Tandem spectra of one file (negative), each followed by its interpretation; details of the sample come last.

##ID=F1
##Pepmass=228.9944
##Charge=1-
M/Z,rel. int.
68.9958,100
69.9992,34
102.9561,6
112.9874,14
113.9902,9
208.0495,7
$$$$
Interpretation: Composition C4H3F6O4-; not identified further. A better scan would help confirm this. RT 251 s. Energy setting: 53.
Assigned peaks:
- m/z 68.9958 CF3- (loss of C3H3F3O4)

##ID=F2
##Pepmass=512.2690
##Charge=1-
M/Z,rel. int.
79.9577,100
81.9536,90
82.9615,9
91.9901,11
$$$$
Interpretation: Likely formula C26H43NO7S ([M-H]-, ion C26H42NO7S-). A better scan would help confirm this. RT 255 s. Energy setting: 53.
Possible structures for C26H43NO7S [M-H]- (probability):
- CC(C=CC(=O)NCCS(=O)(=O)O)C1CCC2C3C(O)C(O)C4CC(O)CCC4(C)C3CCC12C: 12%
- CC(CCC(=O)NCCS(=O)(=O)O)C1CCC2C3C(O)C=C4CC(O)CCC4(C)C3CC(O)C12C (in silico): 3%
- none of these: 85%

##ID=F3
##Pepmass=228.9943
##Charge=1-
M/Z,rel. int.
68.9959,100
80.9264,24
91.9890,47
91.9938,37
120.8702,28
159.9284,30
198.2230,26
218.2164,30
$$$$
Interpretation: Best ion formula, uncertain: C4H3F6O4-. Much of the strong signal is not assigned to this ion. RT 265 s. Energy setting: 53.

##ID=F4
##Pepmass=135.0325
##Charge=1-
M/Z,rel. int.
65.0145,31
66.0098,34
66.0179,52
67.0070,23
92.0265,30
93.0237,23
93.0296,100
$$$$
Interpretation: Best ion formula, uncertain: C5H3N4O-. Much of the strong signal is not assigned to this ion. RT 268 s. Energy setting: 53.

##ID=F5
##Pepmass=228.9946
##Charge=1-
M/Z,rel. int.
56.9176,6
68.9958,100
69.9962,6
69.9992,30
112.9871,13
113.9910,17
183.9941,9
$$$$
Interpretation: Composition C4H3F6O4-; not identified further. A better scan would help confirm this. RT 274 s. Energy setting: 53.
Assigned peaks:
- m/z 68.9958 CF3- (loss of C3H3F3O4)

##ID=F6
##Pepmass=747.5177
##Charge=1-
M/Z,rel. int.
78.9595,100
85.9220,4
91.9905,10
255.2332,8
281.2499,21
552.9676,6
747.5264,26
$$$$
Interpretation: Probably PA 36:1, C39H75O8P, as [M+HCOO]-. A better scan would help confirm this. RT 274 s. Energy setting: 53.
Assigned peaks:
- m/z 747.5264 C40H76O10P- (precursor)
- m/z 281.2499 C18H33O2-
- m/z 255.2332 C16H31O2-
- m/z 78.9595 O3P-

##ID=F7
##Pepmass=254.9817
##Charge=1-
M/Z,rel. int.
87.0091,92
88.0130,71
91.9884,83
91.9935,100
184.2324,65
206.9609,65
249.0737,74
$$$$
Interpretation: Composition C6H7O9S-; not identified further. A better scan would help confirm this. Much of the strong signal is not assigned to this ion. RT 274 s. Energy setting: 53.

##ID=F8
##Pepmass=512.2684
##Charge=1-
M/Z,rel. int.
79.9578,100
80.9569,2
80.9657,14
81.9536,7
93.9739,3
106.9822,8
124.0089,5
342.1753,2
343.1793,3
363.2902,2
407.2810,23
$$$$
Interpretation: Best ion formula, uncertain: C26H42NO7S-. RT 277 s. Energy setting: 53.
Possible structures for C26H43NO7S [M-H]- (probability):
- CC(CCC(=O)O)C1CCC2C3C(O)CC4CC(OC(=O)NS(C)=O)CCC4(C)C3CC(O)C12C (in silico): 13%
- none of these: 87%
Assigned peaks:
- m/z 407.2810 C24H39O5- (loss of C2H3NO2S)
- m/z 80.9657 HO3S-

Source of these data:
Sample origin: Mus musculus
Mass spectrometer: Thermo Q Exactive Orbitrap
Time: 4 h after injection
Material: duodenum intestinal content
Treatment: vehicle (saline)
This injection: chromatography: HILIC; Merck SeQuant ZIC-HILIC (150 x 2.1 mm, 5 µm); sample source: Intestinal content; treatment group: Vehicle
Dataset: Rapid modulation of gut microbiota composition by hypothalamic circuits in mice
